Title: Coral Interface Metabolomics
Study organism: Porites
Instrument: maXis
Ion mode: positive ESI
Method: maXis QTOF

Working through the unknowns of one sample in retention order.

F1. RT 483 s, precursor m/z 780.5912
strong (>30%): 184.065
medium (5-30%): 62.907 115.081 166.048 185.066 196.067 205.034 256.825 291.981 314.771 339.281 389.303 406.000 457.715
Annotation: A weak lead: PE 40:3, C45H84NO8P, [M+H-H2O]+.
Assigned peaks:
- 389.303: C25H41O3+

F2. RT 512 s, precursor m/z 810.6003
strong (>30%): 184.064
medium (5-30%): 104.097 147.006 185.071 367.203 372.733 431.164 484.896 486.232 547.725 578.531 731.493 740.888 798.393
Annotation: Best ion formula, uncertain: C46H85NO8P+. Class: Glycerophospholipids.
Assigned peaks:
- 578.531: C40H68NO+
- 367.203: C20H32O4P+
- 147.006: CH8O6P+

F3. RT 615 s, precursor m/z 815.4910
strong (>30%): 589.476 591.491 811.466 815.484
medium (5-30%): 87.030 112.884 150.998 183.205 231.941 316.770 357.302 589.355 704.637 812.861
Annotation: Best ion formula, uncertain: C44H72NaO12+. Some main peaks are unassigned, so the spectrum may be mixed.

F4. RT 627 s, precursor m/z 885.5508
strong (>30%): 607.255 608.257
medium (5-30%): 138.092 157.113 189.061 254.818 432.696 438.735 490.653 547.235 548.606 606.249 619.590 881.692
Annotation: C55H73N4O6+; most likely C55H72N4O6 as [M+H]+. No structure assigned. Some main peaks are unassigned, so the spectrum may be mixed.

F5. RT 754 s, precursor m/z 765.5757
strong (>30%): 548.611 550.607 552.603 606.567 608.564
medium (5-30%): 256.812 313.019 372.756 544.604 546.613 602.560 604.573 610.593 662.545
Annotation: A weak lead: PS O-34:1, C40H78NO9P, [M+NH4]+.

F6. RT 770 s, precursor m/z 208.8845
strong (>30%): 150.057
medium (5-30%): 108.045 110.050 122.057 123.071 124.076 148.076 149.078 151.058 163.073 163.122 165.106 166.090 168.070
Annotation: Not annotated.

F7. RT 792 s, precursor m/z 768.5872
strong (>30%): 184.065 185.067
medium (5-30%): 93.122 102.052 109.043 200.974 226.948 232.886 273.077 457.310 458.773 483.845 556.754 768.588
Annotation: Best ion formula, uncertain: C44H83NO7P+. This scan alone may not settle the call.
